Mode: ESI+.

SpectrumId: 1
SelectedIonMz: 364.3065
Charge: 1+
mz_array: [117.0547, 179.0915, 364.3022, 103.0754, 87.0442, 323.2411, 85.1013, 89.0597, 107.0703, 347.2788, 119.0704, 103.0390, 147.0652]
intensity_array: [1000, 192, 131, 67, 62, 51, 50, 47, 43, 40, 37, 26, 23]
assignment: ["C5H9O3+", "C7H15O5+ loss of C12H27N", "C19H42NO5+ (precursor)", "C5H11O2+", "C4H7O2+", null, "C6H13+", null, "C4H11O3+", null, null, null, null]
Assignment: [M+NH4]+ of C19H38O5; a weak lead is methyl 2-[2-(2-dodecoxyethoxy)ethoxy]acetate, CCCCCCCCCCCCOCCOCCOCC(=O)OC or something close to it. Eluted at 671 s.
Structure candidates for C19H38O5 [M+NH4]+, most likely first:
methyl 2-[2-(2-dodecoxyethoxy)ethoxy]acetate, CCCCCCCCCCCCOCCOCCOCC(=O)OC, p=0.55
other, p=0.45

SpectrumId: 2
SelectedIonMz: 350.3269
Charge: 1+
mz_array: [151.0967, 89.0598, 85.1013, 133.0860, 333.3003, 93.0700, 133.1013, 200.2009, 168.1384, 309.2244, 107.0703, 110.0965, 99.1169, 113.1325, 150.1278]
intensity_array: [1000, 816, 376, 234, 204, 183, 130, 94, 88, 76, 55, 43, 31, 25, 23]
assignment: ["C6H15O4+ loss of C13H29N", null, "C6H13+", null, "C19H41O4+ loss of NH3", "C7H9+", "C10H13+", null, "C10H18NO+ loss of C9H26O3", null, "C4H11O3+", null, null, null, null]
Assignment: [M+NH4]+ of C19H40O4; a weak lead is 2-[2-(2-tridecoxyethoxy)ethoxy]ethanol, CCCCCCCCCCCCCOCCOCCOCCO or something close to it. Class: Organooxygen compounds. Eluted at 655 s.
Structure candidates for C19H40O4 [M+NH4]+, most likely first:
2-[2-(2-tridecoxyethoxy)ethoxy]ethanol, CCCCCCCCCCCCCOCCOCCOCCO, p=0.55
other, p=0.45

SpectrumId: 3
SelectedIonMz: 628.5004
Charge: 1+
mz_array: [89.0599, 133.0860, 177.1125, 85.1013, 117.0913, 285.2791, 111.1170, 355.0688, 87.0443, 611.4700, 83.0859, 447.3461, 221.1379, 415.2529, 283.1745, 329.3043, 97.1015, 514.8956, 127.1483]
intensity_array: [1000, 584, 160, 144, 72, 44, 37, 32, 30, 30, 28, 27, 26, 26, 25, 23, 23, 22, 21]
assignment: ["C4H9O2+", "C6H13O3+", "C8H17O4+", "C6H13+", "C6H13O2+", "C18H37O2+", null, null, null, null, null, null, null, null, null, null, null, null, null]
Assignment: [M+NH4]+ of C32H66O10; a weak lead is CCCCCCCCCCCCCCOCCOCCOCCOCCOCCOCCOCCOCCOCCO or something close to it. Class: Organooxygen compounds. Eluted at 678 s.
Structure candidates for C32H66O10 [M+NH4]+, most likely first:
CCCCCCCCCCCCCCOCCOCCOCCOCCOCCOCCOCCOCCOCCO, p=0.69
other, p=0.31

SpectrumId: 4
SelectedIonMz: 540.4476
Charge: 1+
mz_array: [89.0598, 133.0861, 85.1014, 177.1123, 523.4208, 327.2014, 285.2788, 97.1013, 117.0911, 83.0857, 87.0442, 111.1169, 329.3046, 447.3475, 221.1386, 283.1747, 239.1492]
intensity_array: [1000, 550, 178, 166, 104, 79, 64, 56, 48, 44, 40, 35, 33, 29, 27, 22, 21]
assignment: [null, null, "C6H13+", null, "C28H59O8+ loss of NH3", "C14H31O8+", "C18H37O2+", "C7H13+", "C6H13O2+", "C6H11+", null, null, null, null, null, null, null]
Assignment: [M+NH4]+ of C28H58O8; a weak lead is CCCCCCCCCCCCCCOCCOCCOCCOCCOCCOCCOCCO or something close to it. Class: Organooxygen compounds. Eluted at 678 s.
Structure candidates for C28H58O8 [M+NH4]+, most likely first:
CCCCCCCCCCCCCCOCCOCCOCCOCCOCCOCCOCCO, p=0.53
other, p=0.47

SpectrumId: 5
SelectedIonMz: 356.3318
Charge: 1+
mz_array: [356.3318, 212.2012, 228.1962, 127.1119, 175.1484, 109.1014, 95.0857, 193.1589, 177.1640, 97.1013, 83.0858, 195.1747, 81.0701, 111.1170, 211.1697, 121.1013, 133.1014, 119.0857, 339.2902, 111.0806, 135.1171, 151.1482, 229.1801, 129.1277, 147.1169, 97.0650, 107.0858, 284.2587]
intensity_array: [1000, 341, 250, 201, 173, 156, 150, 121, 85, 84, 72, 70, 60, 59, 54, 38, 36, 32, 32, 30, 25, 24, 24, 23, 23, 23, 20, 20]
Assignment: By mass alone: 151.1482 C11H19+, 147.1169 C11H15+, 135.1171 C10H15+, 133.1014 C10H13+, 129.1277 C8H17O+, 127.1119 C8H15O+, 121.1013 C9H13+, 119.0857 C9H11+, 111.1170 C8H15+, 111.0806 C7H11O+, 109.1014 C8H13+, 107.0858 C8H11+, 97.1013 C7H13+, 97.0650 C6H9O+, 95.0857 C7H11+, 83.0858 C6H11+, 81.0701 C6H9+. No confident formula. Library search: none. Eluted at 660 s.

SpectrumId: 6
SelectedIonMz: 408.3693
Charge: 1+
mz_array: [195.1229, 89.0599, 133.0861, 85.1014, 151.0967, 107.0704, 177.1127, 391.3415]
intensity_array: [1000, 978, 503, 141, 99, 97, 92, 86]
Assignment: By mass alone: 151.0967 C6H15O4+, 133.0861 C6H13O3+, 107.0704 C4H11O3+, 89.0599 C4H9O2+, 85.1014 C6H13+. Often a marker: 133.0861 (polyethylene glycol unit), 89.0599 (polyethylene glycol unit); isomers are possible. No confident formula. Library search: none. Eluted at 678 s.

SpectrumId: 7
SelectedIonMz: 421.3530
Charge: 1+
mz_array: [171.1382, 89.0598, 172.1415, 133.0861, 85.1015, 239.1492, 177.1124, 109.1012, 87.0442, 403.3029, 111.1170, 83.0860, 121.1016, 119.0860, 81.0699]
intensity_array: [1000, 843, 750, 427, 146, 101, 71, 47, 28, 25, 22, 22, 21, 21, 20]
assignment: ["C10H19O2+", null, null, null, "C6H13+", "C10H23O6+ loss of C13H26", null, "C8H13+", null, null, null, null, null, null, null]
Assignment: Ion C23H49O6+, likely [M+H]+ of C23H48O6; structure open. Eluted at 667 s.
Structure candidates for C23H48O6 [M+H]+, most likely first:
2-[2-[2-[2-(2-tridecoxyethoxy)ethoxy]ethoxy]ethoxy]ethanol, CCCCCCCCCCCCCOCCOCCOCCOCCOCCO, p=0.26
other, p=0.74

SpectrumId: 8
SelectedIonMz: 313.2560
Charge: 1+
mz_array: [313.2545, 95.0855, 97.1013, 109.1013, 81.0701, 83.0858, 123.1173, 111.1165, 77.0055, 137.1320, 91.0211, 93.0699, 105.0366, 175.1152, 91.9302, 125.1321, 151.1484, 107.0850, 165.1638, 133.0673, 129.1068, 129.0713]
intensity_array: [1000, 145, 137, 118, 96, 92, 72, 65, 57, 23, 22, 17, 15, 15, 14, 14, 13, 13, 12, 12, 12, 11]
assignment: ["C19H37OS+ (precursor)", "C7H11+", "C7H13+", "C8H13+", "C6H9+", "C6H11+", "C9H15+ loss of C10H22OS", "C8H15+", "C2H5OS+", "C10H17+ loss of C9H20OS", "C3H7OS+", "C7H9+", "C4H9OS+", "C9H19OS+ loss of C10H18", null, "C9H17+ loss of C10H20OS", "C11H19+ loss of C8H18OS", "C8H11+", "C12H21+ loss of C7H16OS", null, null, null]
Assignment: Ion formula probably C19H37OS+. Eluted at 674 s.

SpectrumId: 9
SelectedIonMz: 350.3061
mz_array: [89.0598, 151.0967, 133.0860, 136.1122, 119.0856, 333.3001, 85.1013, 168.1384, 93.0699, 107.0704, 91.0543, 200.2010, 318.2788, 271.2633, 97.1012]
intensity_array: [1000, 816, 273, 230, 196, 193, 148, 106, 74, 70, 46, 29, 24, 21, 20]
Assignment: By mass alone: 168.1384 C10H18NO+, 136.1122 C9H14N+, 133.0860 C6H13O3+, 119.0856 C9H11+, 107.0704 C4H11O3+, 93.0699 C7H9+, 89.0598 C4H9O2+, 85.1013 C6H13+. Often a marker: 133.0860 (polyethylene glycol unit), 89.0598 (polyethylene glycol unit); isomers are possible. No confident formula. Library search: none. Eluted at 668 s.

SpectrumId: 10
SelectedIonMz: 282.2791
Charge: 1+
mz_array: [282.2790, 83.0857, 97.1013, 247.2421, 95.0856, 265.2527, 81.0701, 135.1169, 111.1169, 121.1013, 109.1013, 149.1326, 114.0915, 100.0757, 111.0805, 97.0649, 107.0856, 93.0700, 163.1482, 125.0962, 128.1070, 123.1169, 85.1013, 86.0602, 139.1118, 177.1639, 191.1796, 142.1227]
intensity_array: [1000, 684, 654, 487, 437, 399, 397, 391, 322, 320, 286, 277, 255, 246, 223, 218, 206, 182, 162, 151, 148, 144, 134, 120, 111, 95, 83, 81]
assignment: ["C18H36NO+ (precursor)", "C6H11+ loss of C12H25NO", "C7H13+ loss of C11H23NO", "C18H31+ loss of H2O + NH3", "C7H11+ loss of C11H25NO", "C18H33O+ loss of NH3", "C6H9+", "C10H15+ loss of C8H21NO", "C8H15+ loss of C10H21NO", "C9H13+ loss of C9H23NO", "C8H13+ loss of C10H23NO", "C11H17+ loss of C7H19NO", "C6H12NO+ loss of C12H24", "C5H10NO+ loss of C13H26", "C7H11O+ loss of C11H25N", "C6H9O+ loss of C12H27N", "C8H11+ loss of C10H25NO", "C7H9+ loss of C11H27NO", null, "C8H13O+ loss of C10H23N", "C7H14NO+ loss of C11H22", "C9H15+ loss of C9H21NO", "C6H13+ loss of C12H23NO", "C4H8NO+ loss of C14H28", "C9H15O+ loss of C9H21N", null, null, "C8H16NO+ loss of C10H20"]
Assignment: A weak lead: FA 18:1 amide, C18H35NO, [M+H]+. Eluted at 671 s.

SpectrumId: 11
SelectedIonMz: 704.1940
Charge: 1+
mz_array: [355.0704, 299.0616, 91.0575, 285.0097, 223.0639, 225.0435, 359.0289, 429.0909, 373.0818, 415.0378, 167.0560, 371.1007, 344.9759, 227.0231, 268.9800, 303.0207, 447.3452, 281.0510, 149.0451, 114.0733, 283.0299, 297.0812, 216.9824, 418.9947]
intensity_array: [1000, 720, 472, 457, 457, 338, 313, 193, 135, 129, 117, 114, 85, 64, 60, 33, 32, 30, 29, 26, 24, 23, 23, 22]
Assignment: Likely siloxane background ion. Eluted at 676 s.

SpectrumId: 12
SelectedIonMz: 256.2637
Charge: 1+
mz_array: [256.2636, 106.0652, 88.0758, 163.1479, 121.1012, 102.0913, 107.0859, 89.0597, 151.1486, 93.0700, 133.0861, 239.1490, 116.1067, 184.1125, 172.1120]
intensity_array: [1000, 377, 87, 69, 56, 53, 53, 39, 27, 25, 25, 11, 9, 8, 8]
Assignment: Ion C16H34NO+, likely [M+H]+ of C16H33NO; structure open. Eluted at 670 s.

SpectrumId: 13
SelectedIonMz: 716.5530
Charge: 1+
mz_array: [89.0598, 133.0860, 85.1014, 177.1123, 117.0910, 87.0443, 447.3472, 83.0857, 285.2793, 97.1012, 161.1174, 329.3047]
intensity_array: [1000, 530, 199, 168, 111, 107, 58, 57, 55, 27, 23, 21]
assignment: ["C4H9O2+", "C6H13O3+", "C6H13+", "C8H17O4+", "C6H13O2+", "C4H7O2+", null, "C6H11+", "C18H37O2+", null, null, null]
Assignment: [M+NH4]+ of C36H74O12; a weak lead is CCCCCCCCCCCCCCOCCOCCOCCOCCOCCOCCOCCOCCOCCOCCOCCO or something close to it. Class: Organooxygen compounds. Eluted at 676 s.
Structure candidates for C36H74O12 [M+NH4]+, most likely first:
CCCCCCCCCCCCCCOCCOCCOCCOCCOCCOCCOCCOCCOCCOCCOCCO, p=0.69
other, p=0.31

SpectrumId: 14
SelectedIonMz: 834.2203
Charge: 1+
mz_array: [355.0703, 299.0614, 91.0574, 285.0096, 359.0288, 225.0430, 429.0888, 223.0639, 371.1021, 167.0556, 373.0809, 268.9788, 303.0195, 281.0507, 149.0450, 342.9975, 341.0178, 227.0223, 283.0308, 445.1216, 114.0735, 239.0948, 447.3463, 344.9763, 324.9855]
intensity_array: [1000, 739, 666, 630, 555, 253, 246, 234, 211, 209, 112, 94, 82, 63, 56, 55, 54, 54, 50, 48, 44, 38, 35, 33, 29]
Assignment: Likely siloxane background ion. Eluted at 674 s.

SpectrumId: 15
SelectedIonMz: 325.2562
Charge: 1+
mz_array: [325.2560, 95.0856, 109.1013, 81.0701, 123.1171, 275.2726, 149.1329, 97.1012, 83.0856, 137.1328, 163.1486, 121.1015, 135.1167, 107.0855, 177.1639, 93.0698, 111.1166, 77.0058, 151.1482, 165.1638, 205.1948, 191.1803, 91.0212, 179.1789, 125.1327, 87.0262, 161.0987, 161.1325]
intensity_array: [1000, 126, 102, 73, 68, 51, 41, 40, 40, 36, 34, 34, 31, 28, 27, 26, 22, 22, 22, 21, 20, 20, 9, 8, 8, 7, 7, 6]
assignment: ["C20H37OS+ (precursor)", "C7H11+", "C8H13+", "C6H9+", "C9H15+", "C20H35+ loss of H2OS", "C11H17+ loss of C9H20OS", "C7H13+", "C6H11+", "C10H17+ loss of C10H20OS", "C12H19+ loss of C8H18OS", "C9H13+", "C10H15+ loss of C10H22OS", "C8H11+", "C13H21+ loss of C7H16OS", "C7H9+", "C8H15+", "C2H5OS+", "C11H19+ loss of C9H18OS", "C12H21+ loss of C8H16OS", "C15H25+ loss of C5H12OS", "C14H23+ loss of C6H14OS", "C3H7OS+", "C13H23+ loss of C7H14OS", "C9H17+", "C4H7S+", "C8H17OS+ loss of C12H20", "C12H17+ loss of C8H20OS"]
Assignment: Ion formula probably C20H37OS+. Eluted at 675 s.

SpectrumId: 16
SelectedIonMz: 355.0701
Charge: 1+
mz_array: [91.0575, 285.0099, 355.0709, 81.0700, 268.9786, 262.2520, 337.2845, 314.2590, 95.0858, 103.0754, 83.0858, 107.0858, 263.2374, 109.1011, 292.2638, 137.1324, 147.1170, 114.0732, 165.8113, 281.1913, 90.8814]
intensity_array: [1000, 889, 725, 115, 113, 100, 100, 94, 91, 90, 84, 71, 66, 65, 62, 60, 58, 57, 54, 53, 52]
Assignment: By mass alone: 147.1170 C11H15+, 137.1324 C10H17+, 109.1011 C8H13+, 107.0858 C8H11+, 103.0754 C5H11O2+, 95.0858 C7H11+, 83.0858 C6H11+, 81.0700 C6H9+. No confident formula. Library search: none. Eluted at 671 s.

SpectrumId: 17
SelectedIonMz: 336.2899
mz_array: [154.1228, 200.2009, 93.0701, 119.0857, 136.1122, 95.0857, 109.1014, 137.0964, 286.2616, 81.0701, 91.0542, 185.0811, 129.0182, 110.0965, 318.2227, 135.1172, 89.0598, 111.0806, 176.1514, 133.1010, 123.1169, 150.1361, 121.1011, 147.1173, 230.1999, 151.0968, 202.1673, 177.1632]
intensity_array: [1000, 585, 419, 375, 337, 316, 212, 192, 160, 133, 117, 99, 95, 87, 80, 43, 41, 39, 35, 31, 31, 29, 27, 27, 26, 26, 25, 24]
assignment: ["C9H16NO+ loss of C12H22O", "C12H26NO+ loss of C9H12O", "C7H9+", "C9H11+", "C9H14N+", "C7H11+", "C8H13+", "C9H13O+ loss of C12H25NO", null, "C6H9+", "C7H7+", null, null, "C7H12N+", null, "C10H15+", null, null, null, null, null, null, null, null, null, null, null, null]
Assignment: Ion formula probably C21H38NO2+. Eluted at 669 s.

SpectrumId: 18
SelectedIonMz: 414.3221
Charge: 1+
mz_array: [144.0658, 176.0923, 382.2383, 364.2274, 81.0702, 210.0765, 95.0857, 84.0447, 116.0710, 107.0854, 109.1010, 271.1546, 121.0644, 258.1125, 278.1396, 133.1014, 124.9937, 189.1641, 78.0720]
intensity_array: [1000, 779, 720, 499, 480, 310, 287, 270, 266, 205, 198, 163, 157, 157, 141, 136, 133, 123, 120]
assignment: ["C6H10NO3+", "C7H14NO4+", null, null, "C6H9+", null, "C7H11+", "C4H6NO+", "C5H10NO2+", "C8H11+", "C8H13+", "C14H23O5+ loss of C9H21N", "C8H9O+", null, null, "C10H13+", null, "C14H21+", null]
Assignment: Ion C23H44NO5+, likely [M+H]+ of C23H43NO5; structure open. Eluted at 677 s.

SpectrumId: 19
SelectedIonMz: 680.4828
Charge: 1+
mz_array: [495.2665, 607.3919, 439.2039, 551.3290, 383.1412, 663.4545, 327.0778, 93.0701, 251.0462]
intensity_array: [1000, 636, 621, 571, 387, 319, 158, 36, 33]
assignment: ["C30H40O4P+ loss of C12H27N", "C38H56O4P+ loss of C4H11N", "C26H32O4P+", "C34H48O4P+ loss of C8H19N", "C22H24O4P+", "C42H64O4P+ loss of NH3", "C18H16O4P+", null, null]
Assignment: [M+NH4]+ of C42H63O4P, probably Tris(2,4-di-tert-butylphenyl)phosphate, CC(C)(C)c1ccc(OP(=O)(Oc2ccc(C(C)(C)C)cc2C(C)(C)C)Oc2ccc(C(C)(C)C)cc2C(C)(C)C)c(C(C)(C)C)c1. Class: Organic phosphoric acids and derivatives. Eluted at 661 s.
Structure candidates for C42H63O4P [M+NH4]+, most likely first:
Tris(2,4-di-tert-butylphenyl)phosphate, CC(C)(C)c1ccc(OP(=O)(Oc2ccc(C(C)(C)C)cc2C(C)(C)C)Oc2ccc(C(C)(C)C)cc2C(C)(C)C)c(C(C)(C)C)c1, p=0.75
other, p=0.25

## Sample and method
Source given for the study: Coral reef
Study design: Exudates released by coral reef primary producers (two corals and three algal types) from Mo'orea were profiled by untargeted LC-MS/MS in incubation experiments. The design compares producer incubations with control seawater aquaria, in day and night incubations.
Setting: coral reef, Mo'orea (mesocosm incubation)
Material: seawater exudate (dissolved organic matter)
Project: IIN - Coral Reef Metabolites Moorea
Keywords: GNPS, iin, coral reef, Moorea
MassIVE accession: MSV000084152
